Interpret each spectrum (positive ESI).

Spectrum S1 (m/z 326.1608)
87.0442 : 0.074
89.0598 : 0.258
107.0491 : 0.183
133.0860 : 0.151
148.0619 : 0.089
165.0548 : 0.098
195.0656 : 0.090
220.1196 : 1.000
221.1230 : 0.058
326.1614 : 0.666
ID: Fragments with one fitting formula: 89.0598 C4H9O2+, 87.0442 C4H7O2+. RT = 114 s

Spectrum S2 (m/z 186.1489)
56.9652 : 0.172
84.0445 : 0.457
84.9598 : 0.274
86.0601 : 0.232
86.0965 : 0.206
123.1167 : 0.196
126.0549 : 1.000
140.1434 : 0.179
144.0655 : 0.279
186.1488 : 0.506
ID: C10H20NO2+; most likely C10H19NO2 as [M+H]+. No structure assigned. RT = 118 s

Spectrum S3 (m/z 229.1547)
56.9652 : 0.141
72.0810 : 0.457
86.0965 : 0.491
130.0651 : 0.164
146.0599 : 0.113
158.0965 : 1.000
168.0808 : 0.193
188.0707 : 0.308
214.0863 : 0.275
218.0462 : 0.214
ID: C11H21N2O3+; most likely C11H20N2O3 as [M+H]+. No structure assigned. Class: Carboxylic acids and derivatives. A better scan would help confirm this. Estimated probability 0.78. RT = 120 s.
Fragment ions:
- 158.0965 C11H12N+
- 130.0651 C9H8N+
- 86.0965 C5H12N+
- 72.0810 C4H10N+

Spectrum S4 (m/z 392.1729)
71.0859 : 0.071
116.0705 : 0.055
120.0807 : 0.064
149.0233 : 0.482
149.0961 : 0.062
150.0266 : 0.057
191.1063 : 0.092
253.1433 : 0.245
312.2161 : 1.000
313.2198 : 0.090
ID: Precursor loses SO3 to 312.2161. Tentative formulas, best first: C17H30NO7S+, score 0.77. Assuming C17H30NO7S+: assigned ions: 312.2161 C17H30NO4+, 253.1433 C14H21O4+, 191.1063 C12H15O2+, 149.0961 C10H13O+, 149.0233 C8H5O3+, 120.0807 C8H10N+, 116.0705 C5H10NO2+, 71.0859 C5H11+. RT = 122 s

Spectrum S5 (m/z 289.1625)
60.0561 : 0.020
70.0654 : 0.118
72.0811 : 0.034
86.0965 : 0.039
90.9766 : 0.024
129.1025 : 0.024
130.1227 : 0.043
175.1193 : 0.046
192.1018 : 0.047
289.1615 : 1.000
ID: Fragments with one fitting formula: 130.1227 C7H16NO+, 129.1025 C6H13N2O+, 86.0965 C5H12N+, 72.0811 C4H10N+, 70.0654 C4H8N+. RT = 141 s

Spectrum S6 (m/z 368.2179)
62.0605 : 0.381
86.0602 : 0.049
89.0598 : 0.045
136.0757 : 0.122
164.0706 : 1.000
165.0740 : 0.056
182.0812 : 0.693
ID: Tentative formulas, best first: C18H30N3O5+, score 0.52. The first would be C18H29N3O5 as [M+H]+. Assuming C18H30N3O5+: main product ions: 182.0812 C9H12NO3+, 164.0706 C9H10NO2+, 136.0757 C8H10NO+, 86.0602 C4H8NO+, 62.0605 C2H8NO+. RT = 141 s

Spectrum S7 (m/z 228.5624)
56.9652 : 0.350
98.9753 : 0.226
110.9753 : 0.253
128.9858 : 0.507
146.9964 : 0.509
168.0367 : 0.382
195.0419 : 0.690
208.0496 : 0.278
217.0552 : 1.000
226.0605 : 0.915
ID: No confident match or formula. RT = 148 s

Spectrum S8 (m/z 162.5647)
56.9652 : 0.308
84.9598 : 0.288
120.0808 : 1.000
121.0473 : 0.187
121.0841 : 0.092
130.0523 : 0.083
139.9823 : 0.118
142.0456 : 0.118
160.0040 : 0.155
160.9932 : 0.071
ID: Not annotated. RT = 155 s

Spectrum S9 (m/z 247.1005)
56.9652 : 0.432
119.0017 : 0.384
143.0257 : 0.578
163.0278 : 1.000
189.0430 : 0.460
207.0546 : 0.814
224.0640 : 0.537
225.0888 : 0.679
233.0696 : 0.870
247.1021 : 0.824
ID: No annotation. RT = 155 s

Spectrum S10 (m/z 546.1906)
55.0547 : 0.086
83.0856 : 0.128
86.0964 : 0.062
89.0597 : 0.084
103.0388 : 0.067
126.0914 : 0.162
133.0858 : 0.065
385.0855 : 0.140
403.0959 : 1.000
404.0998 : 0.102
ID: Fragments with one fitting formula: 126.0914 C7H12NO+, 103.0388 C4H7O3+, 89.0597 C4H9O2+, 86.0964 C5H12N+, 83.0856 C6H11+, 55.0547 C4H7+. RT = 159 s

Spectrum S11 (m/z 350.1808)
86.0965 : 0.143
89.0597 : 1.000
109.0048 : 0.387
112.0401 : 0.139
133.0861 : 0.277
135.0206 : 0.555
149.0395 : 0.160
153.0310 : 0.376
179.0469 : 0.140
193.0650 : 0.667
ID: Fragments with one fitting formula: 112.0401 C5H6NO2+, 89.0597 C4H9O2+, 86.0965 C5H12N+. RT = 164 s

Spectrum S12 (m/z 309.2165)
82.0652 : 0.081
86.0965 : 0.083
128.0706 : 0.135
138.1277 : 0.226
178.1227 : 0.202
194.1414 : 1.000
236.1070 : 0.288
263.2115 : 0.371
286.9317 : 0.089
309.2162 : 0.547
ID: Precursor loses CH2O2 to 263.2115. Tentative formulas, best first: C17H29N2O3+, score 0.88. The first would be C17H28N2O3 as [M+H]+. Assuming C17H29N2O3+: fragment formulas: 263.2115 C16H27N2O+, 178.1227 C11H16NO+, 138.1277 C9H16N+, 128.0706 C6H10NO2+, 86.0965 C5H12N+, 82.0652 C5H8N+. RT = 175 s

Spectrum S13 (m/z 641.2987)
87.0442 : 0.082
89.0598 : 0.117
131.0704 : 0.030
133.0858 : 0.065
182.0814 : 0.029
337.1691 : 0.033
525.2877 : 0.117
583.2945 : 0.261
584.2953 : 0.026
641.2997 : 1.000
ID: C26H50NaO16+; most likely C26H50O16 as [M+Na]+. No structure assigned. Class: Carboxylic acids and derivatives. Estimated probability 0.83. RT = 186 s.
Fragment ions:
- 641.2997 precursor
- 131.0704 C6H11O3+
- 89.0598 C4H9O2+
- 87.0442 C4H7O2+

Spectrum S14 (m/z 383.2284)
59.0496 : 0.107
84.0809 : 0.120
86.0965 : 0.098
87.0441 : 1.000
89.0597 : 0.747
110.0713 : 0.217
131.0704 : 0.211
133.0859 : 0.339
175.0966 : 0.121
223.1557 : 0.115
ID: Fragments with one fitting formula: 131.0704 C6H11O3+, 110.0713 C5H8N3+, 89.0597 C4H9O2+, 87.0441 C4H7O2+, 86.0965 C5H12N+, 84.0809 C5H10N+, 59.0496 C3H7O+. Tentative formulas, best first: C18H31N4O5+, score 0.36. RT = 203 s

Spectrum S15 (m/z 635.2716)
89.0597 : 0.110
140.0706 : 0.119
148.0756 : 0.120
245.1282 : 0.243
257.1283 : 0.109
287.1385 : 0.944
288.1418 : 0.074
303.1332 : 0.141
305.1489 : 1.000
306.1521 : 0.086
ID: Tentative composition C33H39N4O9+. Class: Tetrapyrroles and derivatives. Estimated probability 0.76. RT = 215 s.
Fragment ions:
- 305.1489 C16H21N2O4+
- 303.1332 C16H19N2O4+
- 287.1385 C16H19N2O3+
- 257.1283 C15H17N2O2+
- 245.1282 C14H17N2O2+
- 148.0756 C9H10NO+
- 140.0706 C7H10NO2+

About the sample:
Organism: Homo sapiens
Instrument: Q Exactive
Study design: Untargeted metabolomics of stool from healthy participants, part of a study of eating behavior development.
Sample metadata: clinical group: healthy; extract: ethanol-water (9:1); material: stool; method: C18 RP-UHPLC, Q Exactive, positive mode
Dataset: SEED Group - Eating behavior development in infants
Tags: Metabolomics
